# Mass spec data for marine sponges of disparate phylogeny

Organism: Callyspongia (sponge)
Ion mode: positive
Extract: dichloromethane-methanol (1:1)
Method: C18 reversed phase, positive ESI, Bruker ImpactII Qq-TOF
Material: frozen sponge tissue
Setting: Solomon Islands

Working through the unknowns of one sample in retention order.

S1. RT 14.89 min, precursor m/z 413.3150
{"peakList": [[144.080, 999, "C10H10N+"], [413.315, 422, "C26H41N2O2+ precursor"], [411.327, 225], [145.083, 102], [95.086, 92, "C7H11+"], [160.075, 80, "C10H10NO+"], [161.106, 52, "C10H13N2+"], [159.091, 46, "C10H11N2+"], [109.101, 43, "C8H13+"], [81.070, 34], [177.101, 29], [123.116, 29], [133.100, 28], [105.069, 27], [173.131, 26], [117.069, 26], [132.080, 22], [159.116, 22], [119.085, 21], [395.329, 20], [121.100, 18], [83.086, 18]]}
Annotation: Ion C26H41N2O2+, likely [M+H]+ of C26H40N2O2; structure open.

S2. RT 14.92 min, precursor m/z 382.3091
{"peakList": [[144.080, 999, "C10H10N+"], [161.107, 141], [105.069, 82, "C8H9+"], [145.083, 53], [122.096, 42, "C8H12N+"], [95.085, 36], [365.319, 35], [382.311, 33, "C26H40NO+ precursor"], [368.293, 30], [87.055, 23], [117.070, 22], [109.101, 18], [143.073, 17], [159.117, 17], [107.085, 16], [223.204, 16], [81.070, 16], [121.100, 14], [147.116, 13], [366.323, 12], [111.117, 12], [242.247, 12]]}
Annotation: Ion formula probably C26H40NO+.

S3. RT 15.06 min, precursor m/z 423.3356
{"peakList": [[144.080, 999, "C10H10N+"], [421.318, 346], [423.335, 342, "C28H43N2O+ precursor"], [161.106, 137, "C10H13N2+"], [145.083, 113], [406.309, 16], [117.069, 16], [95.085, 15], [109.100, 13], [143.072, 13], [162.110, 12]]}
Annotation: A weak lead: FA 18:2 amide of tryptamine, C28H42N2O, [M+H]+.

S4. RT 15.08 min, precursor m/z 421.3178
{"peakList": [[421.318, 999, "C28H41N2O+ precursor"], [144.080, 811, "C10H10N+"], [161.107, 94, "C10H13N2+"], [145.083, 43], [406.310, 19]]}
Annotation: Ion C28H41N2O+, likely [M+H]+ of C28H40N2O; structure open. Likely class: Indoles and derivatives.

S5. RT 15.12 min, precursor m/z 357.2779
{"peakList": [[105.069, 999, "C8H9+"], [357.278, 272, "C24H37O2+ precursor"], [122.096, 197], [106.072, 92], [109.101, 65, "C8H13+"], [119.085, 62, "C9H11+"], [79.054, 61, "C6H7+"]]}
Annotation: Ion formula probably C24H37O2+. Possibly formed in the source.

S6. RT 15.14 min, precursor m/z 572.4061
{"peakList": [[572.407, 999, "C31H59NO6P+ precursor"], [400.393, 171, "C28H50N+ loss of C3H9O6P"], [435.383, 87, "C28H51O3+ loss of C3H8NO3P"], [418.404, 84, "C28H52NO+ loss of C3H7O5P"], [155.010, 59, "C3H8O5P+"], [357.351, 56, "C26H45+"], [401.397, 48], [95.085, 41, "C7H11+"], [419.406, 32], [109.101, 31, "C8H13+"], [98.984, 31, "H4O4P+"], [554.396, 27, "C31H57NO5P+ loss of H2O"], [81.070, 26, "C6H9+"], [198.052, 22, "C5H13NO5P+"], [142.026, 22, "C2H9NO4P+"], [93.069, 22, "C7H9+"], [121.101, 20, "C9H13+"], [555.401, 19, "C31H58NO5P+•"], [436.386, 17], [119.085, 17, "C9H11+"], [358.354, 17], [105.070, 16, "C8H9+"]]}
Annotation: A weak lead: LPE O-26:4, C31H58NO6P, [M+H]+.

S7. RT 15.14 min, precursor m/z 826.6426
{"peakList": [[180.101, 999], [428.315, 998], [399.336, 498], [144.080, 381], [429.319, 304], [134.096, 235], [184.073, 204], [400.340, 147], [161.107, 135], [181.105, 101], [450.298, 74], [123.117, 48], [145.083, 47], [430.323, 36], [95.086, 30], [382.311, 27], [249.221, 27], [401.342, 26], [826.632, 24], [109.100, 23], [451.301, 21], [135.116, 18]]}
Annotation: By mass alone: 161.107 C10H13N2+, 144.080 C10H10N+, 134.096 C9H12N+.

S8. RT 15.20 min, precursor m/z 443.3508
{"peakList": [[351.303, 999, "C26H39+ loss of C3H8O3"], [443.351, 767, "C29H47O3+ precursor"], [103.039, 424, "C4H7O3+"], [144.081, 316], [369.314, 278, "C26H41O+ loss of C3H6O2"], [352.308, 264], [145.100, 221, "C11H13+"], [105.069, 202, "C8H9+"], [157.100, 197, "C12H13+"], [131.085, 195, "C10H11+"], [143.085, 192, "C11H11+"], [119.085, 179, "C9H11+"], [95.085, 178, "C7H11+"], [129.069, 166, "C10H9+"], [117.069, 165, "C9H9+"], [171.115, 161, "C13H15+"], [133.101, 154, "C10H13+"], [159.116, 147, "C12H15+"], [109.101, 145, "C8H13+"], [121.101, 141, "C9H13+"], [91.054, 136, "C7H7+"], [169.100, 122, "C13H13+"]]}
Annotation: Ion formula probably C29H47O3+.

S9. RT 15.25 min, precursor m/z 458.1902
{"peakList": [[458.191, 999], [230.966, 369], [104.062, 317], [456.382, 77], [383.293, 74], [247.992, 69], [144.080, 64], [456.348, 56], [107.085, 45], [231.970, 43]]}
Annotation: By mass alone: 144.080 C10H10N+, 107.085 C8H11+.

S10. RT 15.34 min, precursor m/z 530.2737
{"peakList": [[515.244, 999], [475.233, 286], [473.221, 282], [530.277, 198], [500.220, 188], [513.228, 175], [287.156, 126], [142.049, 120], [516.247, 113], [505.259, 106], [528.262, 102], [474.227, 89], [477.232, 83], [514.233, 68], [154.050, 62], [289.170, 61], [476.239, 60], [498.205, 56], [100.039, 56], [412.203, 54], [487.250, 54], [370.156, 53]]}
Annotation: By mass alone: 154.050 C7H8NO3+, 142.049 C6H8NO3+, 100.039 C4H6NO2+.

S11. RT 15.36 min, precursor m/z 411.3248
{"peakList": [[411.325, 999, "C28H43O2+ precursor"], [144.080, 189], [107.085, 68, "C8H11+"], [409.271, 54], [187.148, 54, "C14H19+"], [131.085, 46, "C10H11+"], [394.404, 45], [160.075, 45], [69.070, 43, "C5H9+"], [145.101, 42, "C11H13+"], [257.226, 40, "C19H29+ loss of C9H14O2"], [105.069, 39, "C8H9+"], [133.101, 38, "C10H13+"], [93.069, 38, "C7H9+"], [95.085, 37, "C7H11+"], [83.085, 36, "C6H11+"], [173.131, 34, "C13H17+"], [393.315, 33, "C28H41O+ loss of H2O"], [119.086, 30, "C9H11+"], [159.116, 26, "C12H15+"], [121.100, 26, "C9H13+"], [159.091, 25]]}
Annotation: Ion formula probably C28H43O2+. This ion alone may not settle the call.

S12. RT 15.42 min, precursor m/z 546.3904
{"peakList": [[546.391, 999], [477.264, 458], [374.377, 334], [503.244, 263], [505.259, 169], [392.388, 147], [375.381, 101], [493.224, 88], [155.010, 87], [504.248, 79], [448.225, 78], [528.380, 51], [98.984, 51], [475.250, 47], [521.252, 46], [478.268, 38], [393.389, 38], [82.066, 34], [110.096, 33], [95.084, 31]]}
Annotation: Precursor loses H2O to 528.380. By mass alone: 110.096 C7H12N+, 95.084 C7H11+, 82.066 C5H8N+.

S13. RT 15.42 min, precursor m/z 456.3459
{"peakList": [[456.346, 999, "C29H46NO3+ precursor"], [396.325, 468, "C27H42NO+ loss of C2H4O2"], [272.200, 155, "C18H26NO+ loss of C11H20O2"], [397.330, 141], [389.304, 138, "C25H41O3+ loss of C4H5N"], [137.059, 78, "C8H9O2+"], [69.070, 70, "C5H9+"], [83.085, 54, "C6H11+"], [122.060, 53, "C7H8NO+"], [438.335, 52, "C29H44NO2+ loss of H2O"], [454.307, 44], [95.085, 35, "C7H11+"], [390.307, 34], [144.080, 28, "C10H10N+"], [273.203, 26], [81.069, 25, "C6H9+"]]}
Annotation: Ion formula probably C29H46NO3+.
Structure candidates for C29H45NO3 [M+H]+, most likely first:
  CC(=O)OC1CCC2(C)C(C1)C(=O)CC1C3CCC4C(C)C5CCC(C)CN5CC4C3CC12, p=0.18
  CC(=O)N1CC(C)CCC1C(C)C1(C)C2=CCC3C(CC=C4CC(O)CCC43C)C2CC1O, p=0.09
  not listed, p=0.73

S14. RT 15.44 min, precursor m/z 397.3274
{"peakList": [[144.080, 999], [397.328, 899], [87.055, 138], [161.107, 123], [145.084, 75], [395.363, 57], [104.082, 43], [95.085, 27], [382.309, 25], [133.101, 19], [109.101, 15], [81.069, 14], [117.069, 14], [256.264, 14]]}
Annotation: By mass alone: 161.107 C10H13N2+, 144.080 C10H10N+, 87.055 C3H7N2O+. Formula candidates: C20H41N6O2+, score 0.23.

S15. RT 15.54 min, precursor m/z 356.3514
{"peakList": [[341.304, 999], [267.267, 777, "C18H35O+ loss of C4H11NO"], [105.070, 660, "C8H9+"], [95.085, 306, "C7H11+"], [109.101, 195, "C8H13+"], [296.331, 166, "C20H42N+ loss of C2H4O2"], [97.101, 136, "C7H13+"], [81.070, 125, "C6H9+"], [123.116, 113, "C9H15+"], [83.085, 111, "C6H11+"], [338.341, 109, "C22H44NO+ loss of H2O"], [122.096, 104, "C8H12N+"], [111.116, 102, "C8H15+"], [285.278, 94, "C18H37O2+ loss of C4H9N"], [85.101, 88, "C6H13+"], [71.086, 87, "C5H11+"], [137.132, 74, "C10H17+"], [356.351, 71, "C22H46NO2+ precursor"], [249.257, 61], [342.308, 55], [268.271, 46], [151.148, 41, "C11H19+"]]}
Annotation: Ion formula probably C22H46NO2+.
